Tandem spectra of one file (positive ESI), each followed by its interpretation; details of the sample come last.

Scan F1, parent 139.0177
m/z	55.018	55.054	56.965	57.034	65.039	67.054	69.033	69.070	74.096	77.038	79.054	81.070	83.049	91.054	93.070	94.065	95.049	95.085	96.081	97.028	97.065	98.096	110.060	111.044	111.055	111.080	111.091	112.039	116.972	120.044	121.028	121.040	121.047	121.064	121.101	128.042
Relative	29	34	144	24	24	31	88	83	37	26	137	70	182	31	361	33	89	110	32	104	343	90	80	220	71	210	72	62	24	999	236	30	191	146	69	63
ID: Likely calcium adduct ion: CaC4H7N2O+. A better scan would help confirm this. Observed at 6.4 min.

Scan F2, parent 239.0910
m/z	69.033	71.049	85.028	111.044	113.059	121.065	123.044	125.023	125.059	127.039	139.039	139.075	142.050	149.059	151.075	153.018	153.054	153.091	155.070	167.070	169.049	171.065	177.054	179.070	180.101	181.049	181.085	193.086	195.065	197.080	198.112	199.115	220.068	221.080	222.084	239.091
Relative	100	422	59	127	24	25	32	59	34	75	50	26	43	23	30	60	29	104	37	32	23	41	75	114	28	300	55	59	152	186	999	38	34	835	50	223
label	C4H5O+ (loss of C8H10O4)	C4H7O+ (loss of C8H8O4)	C4H5O2+ (loss of C8H10O3)	C6H7O2+ (loss of C6H8O3)	-	-	-	C6H5O3+ (loss of C6H10O2)	-	C6H7O3+ (loss of C6H8O2)	C7H7O3+ (loss of C5H8O2)	-	-	-	-	C7H5O4+ (loss of C5H10O)	-	C9H13O2+ (loss of C3H2O3)	-	-	-	C8H11O4+ (loss of C4H4O)	C10H9O3+ (loss of C2H6O2)	C10H11O3+ (loss of C2H4O2)	-	C9H9O4+ (loss of C3H6O)	C10H13O3+ (loss of C2H2O2)	C11H13O3+ (loss of CH2O2)	C10H11O4+ (loss of C2H4O)	C10H13O4+ (loss of C2H2O)	-	-	-	C12H13O4+ (loss of H2O)	-	precursor
ID: Likely formula C12H14O5 ([M+H]+, ion C12H15O5+). Observed at 6.2 min.

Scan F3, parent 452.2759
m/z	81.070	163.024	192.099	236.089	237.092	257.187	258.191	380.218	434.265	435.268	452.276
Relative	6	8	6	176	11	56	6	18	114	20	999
label	-	-	-	C10H15NNaO4+	-	C16H26NaO+ (loss of C10H13NO3)	-	C22H31NNaO3+ (loss of C4H8O)	C26H37NNaO3+ (loss of H2O)	-	precursor
ID: [M+Na]+ of C26H39NO4; a weak lead is Antibiotic PF 1052, CCC(C)C1C(=O)C(=C(O)C2C3C(C)CC(C)CC3C=CC2C2(C)OC2C)C(=O)N1C or something close to it. Observed at 6.4 min.
Structure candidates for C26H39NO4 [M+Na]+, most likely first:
- Antibiotic PF 1052, CCC(C)C1C(=O)C(=C(O)C2C3C(C)CC(C)CC3C=CC2C2(C)OC2C)C(=O)N1C 0.54
- C=C(C(C)O)C1C=CC2CC(C)CC(C)C2C1C(O)=C1C(=O)C(C(C)CC)N(C)C1=O 0.04
- Trichobotrysin A, CCC(C)C1C(=O)C(=C(O)C2C3C(C)CCCC3C=C(C)C2C2(C)OC2C)C(=O)N1C 0.04
- something else 0.38

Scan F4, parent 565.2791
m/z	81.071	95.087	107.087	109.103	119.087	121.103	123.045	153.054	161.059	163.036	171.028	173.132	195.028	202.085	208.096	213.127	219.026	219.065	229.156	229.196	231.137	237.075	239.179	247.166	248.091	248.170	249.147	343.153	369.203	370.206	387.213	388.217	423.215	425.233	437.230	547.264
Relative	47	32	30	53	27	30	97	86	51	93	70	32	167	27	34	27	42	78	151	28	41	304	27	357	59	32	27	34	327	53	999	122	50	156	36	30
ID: Fragments with one fitting formula: 171.028 C7H7O5+, 153.054 C8H9O3+. Observed at 6.3 min.

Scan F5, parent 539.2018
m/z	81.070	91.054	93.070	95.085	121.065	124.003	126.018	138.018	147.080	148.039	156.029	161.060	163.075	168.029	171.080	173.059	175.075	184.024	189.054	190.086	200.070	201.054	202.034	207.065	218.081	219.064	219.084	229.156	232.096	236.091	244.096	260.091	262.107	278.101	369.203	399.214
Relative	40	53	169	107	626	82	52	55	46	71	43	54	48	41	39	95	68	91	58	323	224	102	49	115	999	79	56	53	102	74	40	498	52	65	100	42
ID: Fragments with one fitting formula: 126.018 C5H4NO3+, 121.065 C8H9O+, 95.085 C7H11+, 93.070 C7H9+, 91.054 C7H7+. Candidate ion formulas, none certain: C28H31N2O9+, score 0.15; C29H35N2O4S2+, score 0.10. Observed at 6.2 min.

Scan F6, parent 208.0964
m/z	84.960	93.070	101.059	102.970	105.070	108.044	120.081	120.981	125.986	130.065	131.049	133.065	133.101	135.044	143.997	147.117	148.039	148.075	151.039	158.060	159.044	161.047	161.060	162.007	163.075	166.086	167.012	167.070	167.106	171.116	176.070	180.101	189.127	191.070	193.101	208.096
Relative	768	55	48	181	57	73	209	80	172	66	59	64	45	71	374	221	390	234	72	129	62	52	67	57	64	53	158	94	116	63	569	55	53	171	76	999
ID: Ion formula probably C11H14NO3+. Observed at 6.2 min.

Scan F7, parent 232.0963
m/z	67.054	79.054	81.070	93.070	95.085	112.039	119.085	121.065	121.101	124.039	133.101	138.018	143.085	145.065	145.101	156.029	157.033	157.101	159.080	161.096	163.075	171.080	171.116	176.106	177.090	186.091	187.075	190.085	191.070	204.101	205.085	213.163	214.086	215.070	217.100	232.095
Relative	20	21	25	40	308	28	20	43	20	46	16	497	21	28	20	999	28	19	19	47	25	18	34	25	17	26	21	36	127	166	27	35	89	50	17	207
label	-	-	-	C7H9+ (loss of C6H5NO3)	C7H11+ (loss of C6H3NO3)	-	-	C8H9O+ (loss of C5H5NO2)	-	C6H6NO2+ (loss of C7H8O)	-	C6H4NO3+ (loss of C7H10)	-	-	-	-	-	-	-	C11H13O+ (loss of C2HNO2)	-	-	-	-	-	-	-	-	C11H11O3+ (loss of C2H3N)	C12H14NO2+ (loss of CO)	-	-	C13H12NO2+ (loss of H2O)	C13H11O3+ (loss of NH3)	-	precursor
ID: Ion formula probably C13H14NO3+. Observed at 6.3 min.
Structure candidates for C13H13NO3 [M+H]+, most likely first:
- C=C1NC(=O)C(C(=O)C=CC=CC=CC)=C1O (in silico) 0.13
- something else 0.87

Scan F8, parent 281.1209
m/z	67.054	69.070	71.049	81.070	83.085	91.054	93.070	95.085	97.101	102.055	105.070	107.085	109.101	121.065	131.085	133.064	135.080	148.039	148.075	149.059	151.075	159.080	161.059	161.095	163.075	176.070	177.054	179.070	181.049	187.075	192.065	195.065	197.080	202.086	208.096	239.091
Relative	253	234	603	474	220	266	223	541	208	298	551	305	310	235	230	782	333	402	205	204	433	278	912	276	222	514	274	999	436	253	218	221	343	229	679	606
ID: Fragments with one fitting formula: 135.080 C9H11O+, 131.085 C10H11+, 121.065 C8H9O+, 109.101 C8H13+, 107.085 C8H11+, 105.070 C8H9+, 102.055 C4H8NO2+, 97.101 C7H13+, 95.085 C7H11+, 93.070 C7H9+, 91.054 C7H7+, 83.085 C6H11+, 81.070 C6H9+, 71.049 C4H7O+, 69.070 C5H9+, 67.054 C5H7+. Often a marker: 91.054 (benzyl or tropylium); isomers are possible. Observed at 6.2 min.

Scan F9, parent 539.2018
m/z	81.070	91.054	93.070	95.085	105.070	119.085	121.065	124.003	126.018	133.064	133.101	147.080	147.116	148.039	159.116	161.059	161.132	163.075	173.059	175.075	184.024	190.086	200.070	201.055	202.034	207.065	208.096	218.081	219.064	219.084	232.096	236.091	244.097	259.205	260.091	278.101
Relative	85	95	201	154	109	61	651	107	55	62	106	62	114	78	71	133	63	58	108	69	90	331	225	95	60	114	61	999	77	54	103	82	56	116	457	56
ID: Fragments with one fitting formula: 161.132 C12H17+, 159.116 C12H15+, 147.116 C11H15+, 133.101 C10H13+, 126.018 C5H4NO3+, 121.065 C8H9O+, 119.085 C9H11+, 105.070 C8H9+, 95.085 C7H11+, 93.070 C7H9+, 91.054 C7H7+, 81.070 C6H9+. Candidate ion formulas, none certain: C28H31N2O9+, score 0.10. Observed at 6.4 min.

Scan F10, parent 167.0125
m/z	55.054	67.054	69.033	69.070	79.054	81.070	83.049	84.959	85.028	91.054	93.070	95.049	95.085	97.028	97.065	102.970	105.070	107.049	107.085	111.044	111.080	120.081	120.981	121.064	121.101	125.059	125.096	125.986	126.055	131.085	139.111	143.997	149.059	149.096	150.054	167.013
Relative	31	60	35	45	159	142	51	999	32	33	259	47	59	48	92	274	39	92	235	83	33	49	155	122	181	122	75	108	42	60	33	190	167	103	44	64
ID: Likely calcium adduct ion: CaC5H7N2O2+. Observed at 6.2 min.

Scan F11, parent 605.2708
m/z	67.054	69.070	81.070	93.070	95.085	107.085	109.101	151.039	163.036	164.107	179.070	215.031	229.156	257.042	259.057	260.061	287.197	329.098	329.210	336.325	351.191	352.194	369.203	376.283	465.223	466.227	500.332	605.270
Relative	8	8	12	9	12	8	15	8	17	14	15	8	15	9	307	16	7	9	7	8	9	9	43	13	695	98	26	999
label	-	-	-	-	-	-	-	-	-	-	-	-	-	-	C12H12NaO5+	-	-	-	-	-	-	-	C21H30NaO4+	-	C26H34NaO6+ (loss of C7H8O3)	-	-	precursor
ID: Likely formula C33H42O9 ([M+Na]+, ion C33H42NaO9+). Observed at 6.4 min.

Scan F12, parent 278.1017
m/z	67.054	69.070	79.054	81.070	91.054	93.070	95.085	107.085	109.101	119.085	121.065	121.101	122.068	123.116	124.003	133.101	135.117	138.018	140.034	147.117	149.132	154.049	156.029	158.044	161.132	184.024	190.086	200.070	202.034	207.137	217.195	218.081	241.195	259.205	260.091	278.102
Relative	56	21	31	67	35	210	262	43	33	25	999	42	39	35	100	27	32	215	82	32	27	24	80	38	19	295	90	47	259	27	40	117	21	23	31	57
label	C5H7+ (*C=CC=CC)	-	-	C6H9+ (loss of C8H7NO5)	-	C7H9+ (*C=CC=CC=CC)	C7H11+ (*C=CC=CC=CC)	C8H11+ (loss of C6H5NO5)	-	-	C8H9O+ (loss of C6H7NO4)	C9H13+ (loss of C5H3NO5)	-	-	-	-	-	C6H4NO3+ (loss of C8H12O2)	C6H6NO3+ (loss of C8H10O2)	-	-	-	C6H6NO4+ (loss of C8H10O)	-	-	C7H6NO5+ (*C(O)=C1C(=O)NC(CC(=O)O)C1=O)	C11H12NO2+ (loss of C3H4O3)	C12H10NO2+ (loss of C2H6O3)	-	-	-	C12H12NO3+ (*C1NC(=O)C(=C(O)C=CC=CC=CC)C1=O)	-	-	-	precursor
ID: Likely MCA17-1, CC=CC=CC=CC(O)=C1C(=O)NC(CC(=O)O)C1=O (C14H15NO5, [M+H]+). Observed at 6.3 min.
Structure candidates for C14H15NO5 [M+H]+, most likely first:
- MCA17-1, CC=CC=CC=CC(O)=C1C(=O)NC(CC(=O)O)C1=O 0.74
- something else 0.26

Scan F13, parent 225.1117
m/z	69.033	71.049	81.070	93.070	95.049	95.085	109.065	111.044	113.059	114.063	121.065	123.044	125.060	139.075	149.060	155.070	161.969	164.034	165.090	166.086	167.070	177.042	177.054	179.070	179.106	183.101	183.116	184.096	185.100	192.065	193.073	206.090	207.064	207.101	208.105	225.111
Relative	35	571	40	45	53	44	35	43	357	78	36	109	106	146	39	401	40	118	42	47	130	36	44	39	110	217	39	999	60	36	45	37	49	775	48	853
label	-	C4H7O+ (loss of C8H10O3)	C6H9+ (loss of C6H8O4)	C7H9+ (loss of C5H8O4)	C6H7O+ (loss of C6H10O3)	C7H11+ (loss of C5H6O4)	-	C6H7O2+ (loss of C6H10O2)	C6H9O2+ (loss of C6H8O2)	-	-	C7H7O2+ (loss of C5H10O2)	C7H9O2+ (loss of C5H8O2)	C8H11O2+ (loss of C4H6O2)	-	C8H11O3+ (loss of C4H6O)	-	-	C10H13O2+ (loss of C2H4O2)	-	C9H11O3+ (loss of C3H6O)	-	C10H9O3+ (loss of C2H8O)	-	C11H15O2+ (loss of CH2O2)	C10H15O3+ (loss of C2H2O)	-	-	-	-	-	-	-	C12H15O3+ (loss of H2O)	-	precursor
ID: Likely formula C12H16O4 ([M+H]+, ion C12H17O4+). Observed at 6.3 min.
Structure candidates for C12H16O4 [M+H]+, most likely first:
- 3-Butyryl-4-hydroxy-6-propyl-2H-pyran-2-one, CCCC(=O)c1c(O)cc(CCC)oc1=O 0.05
- CCCC(=O)C1=C(O)C(C)(C)C(O)=CC1=O 0.03
- Aspidinol, CCCC(=O)c1c(O)cc(OC)c(C)c1O 0.03
- something else 0.89

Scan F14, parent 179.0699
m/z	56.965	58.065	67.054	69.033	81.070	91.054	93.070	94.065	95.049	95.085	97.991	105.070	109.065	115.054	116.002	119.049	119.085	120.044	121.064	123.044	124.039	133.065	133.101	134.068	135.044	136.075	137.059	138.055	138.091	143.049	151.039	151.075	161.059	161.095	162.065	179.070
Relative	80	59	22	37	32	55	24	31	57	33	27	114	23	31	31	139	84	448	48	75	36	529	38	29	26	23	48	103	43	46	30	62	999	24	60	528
label	-	-	-	-	-	C7H7+ (loss of C3H4O3)	-	-	C6H7O+ (loss of C4H4O2)	-	-	C8H9+ (loss of C2H2O3)	-	-	-	C8H7O+ (loss of C2H4O2)	-	-	C8H9O+ (loss of C2H2O2)	C7H7O2+ (loss of C3H4O)	-	C9H9O+ (loss of CH2O2)	-	-	-	-	C8H9O2+ (loss of C2H2O)	-	-	C10H7O+ (loss of 2 H2O)	-	C9H11O2+ (loss of CO)	C10H9O2+ (loss of H2O)	-	-	precursor
ID: Likely formula C10H10O3 ([M+H]+, ion C10H11O3+). Observed at 6.2 min.

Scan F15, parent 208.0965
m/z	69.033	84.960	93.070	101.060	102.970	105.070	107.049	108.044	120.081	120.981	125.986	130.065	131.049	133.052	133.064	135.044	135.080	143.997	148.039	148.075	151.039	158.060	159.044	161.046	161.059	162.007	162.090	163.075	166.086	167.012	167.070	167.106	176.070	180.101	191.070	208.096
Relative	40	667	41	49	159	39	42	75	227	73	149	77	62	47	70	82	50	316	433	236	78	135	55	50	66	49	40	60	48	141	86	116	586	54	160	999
label	C4H5O+ (loss of C7H9NO2)	-	C7H9+ (loss of C4H5NO3)	C5H9O2+ (loss of C6H5NO)	-	C8H9+ (loss of C3H5NO3)	C7H7O+ (loss of C4H7NO2)	C6H6NO+ (loss of C5H8O2)	C8H10N+ (loss of C3H4O3)	-	-	C9H8N+ (loss of C2H6O3)	C9H7O+ (loss of C2H7NO2)	-	C9H9O+ (loss of C2H5NO2)	C8H7O2+ (loss of C3H7NO)	C9H11O+ (loss of C2H3NO2)	-	C8H6NO2+ (loss of C3H8O)	C9H10NO+ (loss of C2H4O2)	C8H7O3+ (loss of C3H7N)	C10H8NO+ (loss of CH6O2)	C10H7O2+ (loss of CH7NO)	-	C10H9O2+ (loss of CH5NO)	-	C10H12NO+ (loss of CH2O2)	C10H11O2+ (loss of CH3NO)	C9H12NO2+ (loss of C2H2O)	-	C9H11O3+ (loss of C2H3N)	-	C10H10NO2+ (loss of CH4O)	C10H14NO2+ (loss of CO)	C11H11O3+ (loss of NH3)	precursor
ID: Ion formula probably C11H14NO3+. Observed at 6.4 min.

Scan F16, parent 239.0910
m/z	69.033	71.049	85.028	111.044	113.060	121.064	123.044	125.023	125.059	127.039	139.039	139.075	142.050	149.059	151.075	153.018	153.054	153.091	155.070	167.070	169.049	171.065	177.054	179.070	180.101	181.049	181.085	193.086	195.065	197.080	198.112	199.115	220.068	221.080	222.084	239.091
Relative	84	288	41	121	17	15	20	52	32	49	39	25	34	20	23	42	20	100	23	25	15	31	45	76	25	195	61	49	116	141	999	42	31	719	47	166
label	C4H5O+ (loss of C8H10O4)	C4H7O+ (loss of C8H8O4)	C4H5O2+ (loss of C8H10O3)	C6H7O2+ (loss of C6H8O3)	-	-	-	C6H5O3+ (loss of C6H10O2)	-	C6H7O3+ (loss of C6H8O2)	-	-	-	-	-	C7H5O4+ (loss of C5H10O)	-	C9H13O2+ (loss of C3H2O3)	-	-	-	-	C10H9O3+ (loss of C2H6O2)	C10H11O3+ (loss of C2H4O2)	-	C9H9O4+ (loss of C3H6O)	C10H13O3+ (loss of C2H2O2)	C11H13O3+ (loss of CH2O2)	C10H11O4+ (loss of C2H4O)	C10H13O4+ (loss of C2H2O)	-	-	-	C12H13O4+ (loss of H2O)	-	precursor
ID: Likely formula C12H14O5 ([M+H]+, ion C12H15O5+). Observed at 6.4 min.
Structure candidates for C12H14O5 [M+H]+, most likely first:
- Radicinol, CC=Cc1cc2c(c(=O)o1)C(O)C(O)C(C)O2 0.20
- CC=Cc1cc2c(c(=O)o1)C(O)C(C(C)O)O2 0.13
- something else 0.67

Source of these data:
Organism: Alternaria
Instrument: Q Exactive
Study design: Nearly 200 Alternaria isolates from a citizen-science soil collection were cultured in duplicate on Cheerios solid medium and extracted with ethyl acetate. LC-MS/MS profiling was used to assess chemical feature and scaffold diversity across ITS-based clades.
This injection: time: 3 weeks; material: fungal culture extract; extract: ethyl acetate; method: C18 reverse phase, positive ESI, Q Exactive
Data set: Chemical and Genetic Fungal Diversity
Keywords: LCMS, ALTERNARIA
Accession: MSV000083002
